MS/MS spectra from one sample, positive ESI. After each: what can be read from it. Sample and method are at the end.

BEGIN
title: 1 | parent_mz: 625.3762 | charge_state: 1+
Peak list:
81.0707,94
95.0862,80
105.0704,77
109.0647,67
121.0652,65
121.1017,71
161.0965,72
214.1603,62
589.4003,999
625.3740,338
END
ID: Neutral losses: HCl to 589.4003. Fragments with one fitting formula: 121.1017 C9H13+, 121.0652 C8H9O+, 109.0647 C7H9O+, 105.0704 C8H9+, 95.0862 C7H11+. No formula scored well. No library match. It comes off at 9.2 min.

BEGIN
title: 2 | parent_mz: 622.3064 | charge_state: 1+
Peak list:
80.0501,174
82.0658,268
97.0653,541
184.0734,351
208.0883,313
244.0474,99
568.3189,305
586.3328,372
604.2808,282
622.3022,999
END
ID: Neutral losses: HCl to 586.3328. Fragments with one fitting formula: 97.0653 C6H9O+, 82.0658 C5H8N+, 80.0501 C5H6N+. No formula scored well. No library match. It comes off at 10.6 min.

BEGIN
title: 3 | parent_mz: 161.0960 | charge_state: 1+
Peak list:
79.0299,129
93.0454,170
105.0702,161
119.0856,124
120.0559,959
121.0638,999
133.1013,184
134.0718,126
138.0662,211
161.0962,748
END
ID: Ion formula probably C11H13O+. It comes off at 10.9 min.

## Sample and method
Source given for the study: environmental samples
MS platform: Q Exactive
Preparation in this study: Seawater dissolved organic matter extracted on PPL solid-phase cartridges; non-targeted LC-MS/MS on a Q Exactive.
Extract: PPL solid-phase extraction
Material: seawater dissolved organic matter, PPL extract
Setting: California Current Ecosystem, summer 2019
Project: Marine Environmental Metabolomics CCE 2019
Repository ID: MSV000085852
